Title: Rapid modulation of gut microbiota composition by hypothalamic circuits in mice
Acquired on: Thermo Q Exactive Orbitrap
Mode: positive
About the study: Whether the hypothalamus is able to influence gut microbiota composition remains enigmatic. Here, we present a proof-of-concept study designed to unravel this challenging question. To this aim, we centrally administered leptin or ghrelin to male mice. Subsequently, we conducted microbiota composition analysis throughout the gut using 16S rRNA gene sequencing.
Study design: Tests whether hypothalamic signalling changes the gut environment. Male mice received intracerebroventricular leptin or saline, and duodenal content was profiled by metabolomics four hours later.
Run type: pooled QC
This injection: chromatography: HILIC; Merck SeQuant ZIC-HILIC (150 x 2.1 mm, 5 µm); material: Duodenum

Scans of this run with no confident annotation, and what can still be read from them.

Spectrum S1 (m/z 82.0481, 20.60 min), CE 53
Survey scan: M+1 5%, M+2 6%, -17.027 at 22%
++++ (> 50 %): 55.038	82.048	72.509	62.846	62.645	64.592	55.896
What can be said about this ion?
The ion is C4H5N2+. What was isolated is the M+1 isotope of that ion.

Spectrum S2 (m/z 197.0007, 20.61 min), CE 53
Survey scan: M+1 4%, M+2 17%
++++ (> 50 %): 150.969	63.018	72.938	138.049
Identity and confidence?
Reads as inorganic or metal-containing ion. A better scan would help confirm this. Estimated probability 0.78.

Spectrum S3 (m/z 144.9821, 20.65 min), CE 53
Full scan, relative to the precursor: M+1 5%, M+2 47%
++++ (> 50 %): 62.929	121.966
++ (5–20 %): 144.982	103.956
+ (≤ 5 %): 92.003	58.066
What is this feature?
Reads as inorganic or metal-containing ion. Estimated probability 0.80.

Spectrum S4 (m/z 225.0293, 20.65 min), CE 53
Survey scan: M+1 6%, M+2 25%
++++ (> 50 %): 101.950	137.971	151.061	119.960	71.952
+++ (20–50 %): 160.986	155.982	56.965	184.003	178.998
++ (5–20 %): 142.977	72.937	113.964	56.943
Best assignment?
Reads as inorganic or metal-containing ion. Estimated probability 0.80.

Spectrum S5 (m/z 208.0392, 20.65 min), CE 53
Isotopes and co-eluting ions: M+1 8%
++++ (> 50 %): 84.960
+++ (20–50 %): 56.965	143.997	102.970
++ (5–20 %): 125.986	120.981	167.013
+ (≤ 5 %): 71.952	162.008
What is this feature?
Reads as inorganic or metal-containing ion. Estimated probability 0.80.

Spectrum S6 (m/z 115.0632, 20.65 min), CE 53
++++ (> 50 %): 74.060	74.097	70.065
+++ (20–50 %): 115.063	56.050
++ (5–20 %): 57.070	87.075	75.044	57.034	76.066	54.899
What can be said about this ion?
By mass alone: 75.044 C3H7O2+, 74.060 C3H8NO+, 70.065 C4H8N+, 57.070 C4H9+, 57.034 C3H5O+, 56.050 C3H6N+. No confident formula. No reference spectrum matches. The spectrum may be mixed.

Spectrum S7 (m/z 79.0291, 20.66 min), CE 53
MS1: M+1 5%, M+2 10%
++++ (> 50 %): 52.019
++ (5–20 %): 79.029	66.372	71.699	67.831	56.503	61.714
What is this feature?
C4H3N2+; most likely C4H2N2 as [M+H]+. No structure assigned. A better scan would help confirm this. Estimated probability 0.87.
Assigned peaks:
- 52.019: C3H2N+ (loss of HCN)
- 79.029: C4H3N2+ precursor
Chance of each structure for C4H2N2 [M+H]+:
- fumaronitrile, N#CC=CC#N (0.33)
- none of these (0.67)

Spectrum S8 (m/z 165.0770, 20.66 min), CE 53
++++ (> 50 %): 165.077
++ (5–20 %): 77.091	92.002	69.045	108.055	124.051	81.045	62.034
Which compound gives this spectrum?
The ion is C7H9N4O+. Estimated probability 0.96.
Assigned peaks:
- 69.045: C3H5N2+ (loss of C4H4N2O)
- 81.045: C4H5N2+ (loss of C3H4N2O)
- 108.055: C5H6N3+ (loss of C2H3NO)
- 124.051: C5H6N3O+ (loss of C2H3N)
- 165.077: C7H9N4O+ precursor
